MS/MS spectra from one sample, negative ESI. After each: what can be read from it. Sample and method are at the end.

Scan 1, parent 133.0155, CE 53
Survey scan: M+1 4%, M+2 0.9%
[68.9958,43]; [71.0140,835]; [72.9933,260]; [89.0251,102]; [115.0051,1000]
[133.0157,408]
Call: Ion formula probably C5HN4O-. This scan alone may not settle the call. Elutes at 11.1 min.

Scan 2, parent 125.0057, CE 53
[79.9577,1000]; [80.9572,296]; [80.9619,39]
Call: Likely inorganic or metal-containing ion. (p = 0.80) The spectrum may be mixed. Elutes at 11.0 min.

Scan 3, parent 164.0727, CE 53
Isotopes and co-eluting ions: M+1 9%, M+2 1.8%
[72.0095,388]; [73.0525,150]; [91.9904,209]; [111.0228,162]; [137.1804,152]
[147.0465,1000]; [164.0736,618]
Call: Losses from the precursor: NH3 to 147.0465. Small ions: 72.0095 C2H2NO2-. No confident formula. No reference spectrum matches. Elutes at 10.8 min.

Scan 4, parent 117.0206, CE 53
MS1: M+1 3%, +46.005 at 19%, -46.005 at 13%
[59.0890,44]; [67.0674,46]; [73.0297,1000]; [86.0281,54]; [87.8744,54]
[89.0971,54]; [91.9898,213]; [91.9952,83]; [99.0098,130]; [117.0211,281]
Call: Ion formula probably C5HN4-. Another ion of the same compound would help confirm this. Elutes at 10.7 min.

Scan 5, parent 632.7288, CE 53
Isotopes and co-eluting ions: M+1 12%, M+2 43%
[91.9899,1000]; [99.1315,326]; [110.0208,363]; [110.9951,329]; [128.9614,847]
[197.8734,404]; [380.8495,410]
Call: Likely inorganic or metal-containing ion. This scan alone may not settle the call. (p = 0.78). Elutes at 10.7 min.

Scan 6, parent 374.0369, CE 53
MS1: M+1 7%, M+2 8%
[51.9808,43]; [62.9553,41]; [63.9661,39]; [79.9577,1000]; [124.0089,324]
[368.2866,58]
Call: Likely inorganic or metal-containing ion. (p = 0.65). Elutes at 11.0 min.

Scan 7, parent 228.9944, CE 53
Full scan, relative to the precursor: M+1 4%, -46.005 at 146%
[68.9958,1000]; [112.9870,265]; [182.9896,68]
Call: Ion formula probably C4H3F6O4-. (p = 0.84). Elutes at 10.8 min.
Assigned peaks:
- m/z 182.9896 C3HF6O2- loss of CH2O2
- m/z 68.9958 CF3- loss of C3H3F3O4

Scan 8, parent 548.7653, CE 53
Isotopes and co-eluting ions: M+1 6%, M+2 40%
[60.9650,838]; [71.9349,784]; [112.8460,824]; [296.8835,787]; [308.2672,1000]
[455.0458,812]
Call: Likely inorganic or metal-containing ion. (p = 0.65). Elutes at 10.7 min.

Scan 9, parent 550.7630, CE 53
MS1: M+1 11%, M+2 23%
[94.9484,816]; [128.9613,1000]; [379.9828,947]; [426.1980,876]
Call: Likely inorganic or metal-containing ion. (p = 0.65). Elutes at 10.7 min.

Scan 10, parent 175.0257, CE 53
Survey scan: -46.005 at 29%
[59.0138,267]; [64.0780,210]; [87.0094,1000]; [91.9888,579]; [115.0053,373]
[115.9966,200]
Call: Possibly a dimer of the ion at 87.0094. Losses from the precursor: C2H4O2 to 115.0053. Small ions: 59.0138 C2H3O2-. No confident formula. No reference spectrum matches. Elutes at 10.8 min.

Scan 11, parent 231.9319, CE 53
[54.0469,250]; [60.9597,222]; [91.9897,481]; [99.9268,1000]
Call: Likely inorganic or metal-containing ion. This scan alone may not settle the call. (p = 0.78). Elutes at 11.0 min.

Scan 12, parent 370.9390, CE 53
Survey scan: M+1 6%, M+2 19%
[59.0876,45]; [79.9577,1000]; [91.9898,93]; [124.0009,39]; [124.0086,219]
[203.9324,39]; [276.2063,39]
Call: Likely inorganic or metal-containing ion. (p = 0.80). Elutes at 11.0 min.

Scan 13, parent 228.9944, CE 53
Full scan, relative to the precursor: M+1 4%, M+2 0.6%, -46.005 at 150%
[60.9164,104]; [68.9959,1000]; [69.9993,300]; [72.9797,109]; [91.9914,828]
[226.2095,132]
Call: Ion formula probably C4H3F6O4-. This scan alone may not settle the call. (p = 0.83). Elutes at 10.8 min.
Assigned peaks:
- m/z 68.9959 CF3- loss of C3H3F3O4

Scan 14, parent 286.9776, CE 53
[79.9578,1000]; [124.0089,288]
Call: Likely inorganic or metal-containing ion. This scan alone may not settle the call. (p = 0.78). Elutes at 10.9 min.

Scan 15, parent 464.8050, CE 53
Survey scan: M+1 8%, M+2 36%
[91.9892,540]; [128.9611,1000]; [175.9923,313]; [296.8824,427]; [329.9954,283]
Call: Likely inorganic or metal-containing ion. This scan alone may not settle the call. (p = 0.78). Elutes at 10.7 min.

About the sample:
Sample origin: Mus musculus
Acquired on: Thermo Q Exactive Orbitrap
Sample metadata: dose: 3 µg per mouse; time: 4 h after injection; material: duodenum intestinal content; treatment: intracerebroventricular leptin; chromatography: HILIC; Merck SeQuant ZIC-HILIC (150 x 2.1 mm, 5 µm); sample source: Intestinal content
Study: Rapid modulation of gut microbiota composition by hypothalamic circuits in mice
